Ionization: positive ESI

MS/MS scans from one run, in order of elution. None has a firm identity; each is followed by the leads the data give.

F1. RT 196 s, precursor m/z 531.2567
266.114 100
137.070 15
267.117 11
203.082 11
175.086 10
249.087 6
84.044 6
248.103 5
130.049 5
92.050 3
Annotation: Formula candidates: C28H39N2O6S+ (97% of fragment height). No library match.

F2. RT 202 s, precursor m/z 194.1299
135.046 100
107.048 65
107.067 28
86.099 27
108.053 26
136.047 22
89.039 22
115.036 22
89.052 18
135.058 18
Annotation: Best ion formula, uncertain: C10H16N3O+. The call may need more than this one scan. Some main peaks are unassigned, so the spectrum may be mixed.

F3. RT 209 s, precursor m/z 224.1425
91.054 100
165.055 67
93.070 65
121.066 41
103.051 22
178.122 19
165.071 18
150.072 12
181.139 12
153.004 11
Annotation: Formula candidates: C11H18N3O2+ (55% of fragment height). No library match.

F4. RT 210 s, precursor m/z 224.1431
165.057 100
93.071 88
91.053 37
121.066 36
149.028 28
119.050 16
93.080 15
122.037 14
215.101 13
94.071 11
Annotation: Fragments with one fitting formula: 93.071 C7H9+. Formula candidates: C16H18N+ (30% of fragment height). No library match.

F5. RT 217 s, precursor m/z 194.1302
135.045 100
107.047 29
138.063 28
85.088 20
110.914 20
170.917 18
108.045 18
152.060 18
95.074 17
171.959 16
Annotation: Formula candidates: C10H16N3O+ (43% of fragment height). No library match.

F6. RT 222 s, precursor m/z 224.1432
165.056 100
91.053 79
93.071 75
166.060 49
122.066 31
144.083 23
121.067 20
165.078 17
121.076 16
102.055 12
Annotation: Fragments with one fitting formula: 93.071 C7H9+. Formula candidates: C16H18N+ (30% of fragment height). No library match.

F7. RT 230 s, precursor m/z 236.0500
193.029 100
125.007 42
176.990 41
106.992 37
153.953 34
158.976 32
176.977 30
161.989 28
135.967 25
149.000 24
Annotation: Formula candidates: C10H10N3O2S+ (62% of fragment height). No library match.

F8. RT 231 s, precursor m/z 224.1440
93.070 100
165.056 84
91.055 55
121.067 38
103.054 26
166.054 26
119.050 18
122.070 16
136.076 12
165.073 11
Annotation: Formula candidates: C16H18N+ (36% of fragment height). The first would be C16H17N as [M+H]+. If C16H18N+: fragments: 103.054 C8H7+, 93.070 C7H9+, 91.055 C7H7+. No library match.

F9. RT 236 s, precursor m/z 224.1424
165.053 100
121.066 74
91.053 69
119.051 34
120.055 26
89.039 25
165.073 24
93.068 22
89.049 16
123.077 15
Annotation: Formula candidates: C11H18N3O2+ (65% of fragment height). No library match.

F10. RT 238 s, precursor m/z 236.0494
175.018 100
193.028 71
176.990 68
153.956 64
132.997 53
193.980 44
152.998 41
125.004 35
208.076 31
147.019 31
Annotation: Formula candidates: C10H10N3O2S+ (51% of fragment height). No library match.

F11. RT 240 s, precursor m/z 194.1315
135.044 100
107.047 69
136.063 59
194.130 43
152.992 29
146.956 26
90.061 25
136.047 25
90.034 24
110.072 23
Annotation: Formula candidates: C10H16N3O+ (39% of fragment height). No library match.

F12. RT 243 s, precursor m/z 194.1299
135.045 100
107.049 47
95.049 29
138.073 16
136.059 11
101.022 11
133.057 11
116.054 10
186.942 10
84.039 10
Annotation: Formula candidates: C10H16N3O+ (45% of fragment height). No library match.

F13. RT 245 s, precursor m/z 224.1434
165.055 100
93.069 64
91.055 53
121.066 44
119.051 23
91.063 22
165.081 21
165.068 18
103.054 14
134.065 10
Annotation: Neutral losses: C3H9N to 165.068. No confident formula. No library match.

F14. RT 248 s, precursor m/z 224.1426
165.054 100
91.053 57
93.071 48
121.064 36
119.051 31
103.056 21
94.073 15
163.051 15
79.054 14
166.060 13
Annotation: Fragments with one fitting formula: 93.071 C7H9+. Formula candidates: C11H18N3O2+ (78% of fragment height). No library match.

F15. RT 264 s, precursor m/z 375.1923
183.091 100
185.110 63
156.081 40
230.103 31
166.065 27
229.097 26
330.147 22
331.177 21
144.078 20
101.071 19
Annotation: Fragments with one fitting formula: 101.071 C4H9N2O+. No confident formula. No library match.

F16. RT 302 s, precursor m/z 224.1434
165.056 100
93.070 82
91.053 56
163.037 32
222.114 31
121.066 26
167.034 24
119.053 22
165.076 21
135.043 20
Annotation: Formula candidates: C16H18N+ (39% of fragment height). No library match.

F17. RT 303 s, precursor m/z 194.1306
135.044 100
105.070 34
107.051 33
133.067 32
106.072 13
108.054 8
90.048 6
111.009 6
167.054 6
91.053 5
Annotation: Best ion formula, uncertain: C10H16N3O+. The call may need more than this one scan.

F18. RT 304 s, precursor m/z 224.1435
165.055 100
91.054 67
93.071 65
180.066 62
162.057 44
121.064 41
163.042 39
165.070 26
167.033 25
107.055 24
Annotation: Fragments with one fitting formula: 93.071 C7H9+. No confident formula. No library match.

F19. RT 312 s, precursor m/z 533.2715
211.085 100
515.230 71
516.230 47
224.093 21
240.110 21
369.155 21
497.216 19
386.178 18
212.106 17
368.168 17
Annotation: Formula candidates: C31H37N2O6+ (96% of fragment height). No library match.

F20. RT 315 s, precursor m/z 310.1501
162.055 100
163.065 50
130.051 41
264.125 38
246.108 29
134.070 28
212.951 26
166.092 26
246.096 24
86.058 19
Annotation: No confident formula. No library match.

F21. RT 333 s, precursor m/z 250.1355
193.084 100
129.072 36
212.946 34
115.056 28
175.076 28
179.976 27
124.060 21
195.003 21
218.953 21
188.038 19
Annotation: Best ion formula, uncertain: C16H16N3+. A better scan would help confirm this. Some main peaks are unassigned, so the spectrum may be mixed.

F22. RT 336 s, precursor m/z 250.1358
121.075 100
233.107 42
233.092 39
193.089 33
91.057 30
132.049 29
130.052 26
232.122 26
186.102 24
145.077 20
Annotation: Tentatively epinastine, NC1=NCC2c3ccccc3Cc3ccccc3N12 (C16H15N3, [M+H]+).

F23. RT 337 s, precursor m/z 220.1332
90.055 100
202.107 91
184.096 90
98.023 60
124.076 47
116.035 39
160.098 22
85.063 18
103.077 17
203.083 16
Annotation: Fragments with one fitting formula: 103.077 C5H11O2+, 90.055 C3H8NO2+. No confident formula. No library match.

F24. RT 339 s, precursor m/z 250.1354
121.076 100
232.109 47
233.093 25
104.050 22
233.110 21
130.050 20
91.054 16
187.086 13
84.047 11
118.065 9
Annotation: Tentatively epinastine, NC1=NCC2c3ccccc3Cc3ccccc3N12 (C16H15N3, [M+H]+). A better scan would help confirm this.
Peak assignments: 91.054 C7H7+; 104.050 C7H6N+; 118.065 C8H8N+; 121.076 C7H9N2+
Chance of each structure for C16H15N3 [M+H]+: 0.52 epinastine, NC1=NCC2c3ccccc3Cc3ccccc3N12; 0.04 2-(2-methylphenyl)-1h-indole-6-carboximidamide, Cc1ccccc1-c1cc2ccc(C(=N)N)cc2[nH]1; 0.44 something else

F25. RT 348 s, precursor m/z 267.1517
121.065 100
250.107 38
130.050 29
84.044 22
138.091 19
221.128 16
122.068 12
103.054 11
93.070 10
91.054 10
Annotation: Formula candidates: C17H19N2O+ (66% of fragment height). The first would be C17H18N2O as [M+H]+. If C17H19N2O+: main product ions: 138.091 C8H12NO+, 121.065 C8H9O+, 103.054 C8H7+, 93.070 C7H9+, 91.054 C7H7+, 84.044 C4H6NO+. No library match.

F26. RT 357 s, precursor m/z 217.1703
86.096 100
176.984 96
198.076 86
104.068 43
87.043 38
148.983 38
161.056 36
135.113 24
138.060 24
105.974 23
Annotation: Fragments with one fitting formula: 86.096 C5H12N+. No confident formula. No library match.

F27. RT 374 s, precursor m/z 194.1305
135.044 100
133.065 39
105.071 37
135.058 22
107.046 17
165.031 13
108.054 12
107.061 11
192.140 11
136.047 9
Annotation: Best ion formula, uncertain: C10H16N3O+. The call may need more than this one scan.

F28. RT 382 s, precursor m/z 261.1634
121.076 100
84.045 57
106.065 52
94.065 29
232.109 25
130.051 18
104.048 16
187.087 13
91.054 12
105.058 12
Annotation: Best ion formula, uncertain: C15H21N2O2+.
Peak assignments: 84.045 C4H6NO+; 91.054 C7H7+; 94.065 C6H8N+; 104.048 C7H6N+; 106.065 C7H8N+; 121.076 C7H9N2+; 187.087 C11H11N2O+ (C4H10O lost)

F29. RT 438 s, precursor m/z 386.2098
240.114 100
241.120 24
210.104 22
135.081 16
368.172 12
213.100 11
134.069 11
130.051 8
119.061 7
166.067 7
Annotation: Formula candidates: C21H28N3O4+ (96% of fragment height). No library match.

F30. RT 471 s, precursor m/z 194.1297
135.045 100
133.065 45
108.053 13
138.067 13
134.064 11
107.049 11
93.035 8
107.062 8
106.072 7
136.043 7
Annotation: Neutral losses: C4H8 to 138.067. Formula candidates: C10H16N3O+ (55% of fragment height). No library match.

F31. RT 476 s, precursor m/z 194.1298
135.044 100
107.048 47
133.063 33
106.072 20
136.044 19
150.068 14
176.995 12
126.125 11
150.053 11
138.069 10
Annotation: Best ion formula, uncertain: C10H16N3O+. The call may need more than this one scan. Some main peaks are unassigned, so the spectrum may be mixed.

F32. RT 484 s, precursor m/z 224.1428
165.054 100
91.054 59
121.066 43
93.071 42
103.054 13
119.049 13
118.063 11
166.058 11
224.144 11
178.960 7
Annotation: Fragments with one fitting formula: 93.071 C7H9+. Formula candidates: C11H18N3O2+ (62% of fragment height). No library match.

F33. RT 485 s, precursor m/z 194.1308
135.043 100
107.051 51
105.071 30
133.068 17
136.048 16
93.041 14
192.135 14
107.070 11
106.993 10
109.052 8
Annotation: Formula candidates: C10H16N3O+ (41% of fragment height). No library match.

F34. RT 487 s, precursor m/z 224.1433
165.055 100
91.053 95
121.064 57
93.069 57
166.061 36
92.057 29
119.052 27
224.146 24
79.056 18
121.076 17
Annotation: Formula candidates: C11H18N3O2+ (60% of fragment height). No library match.
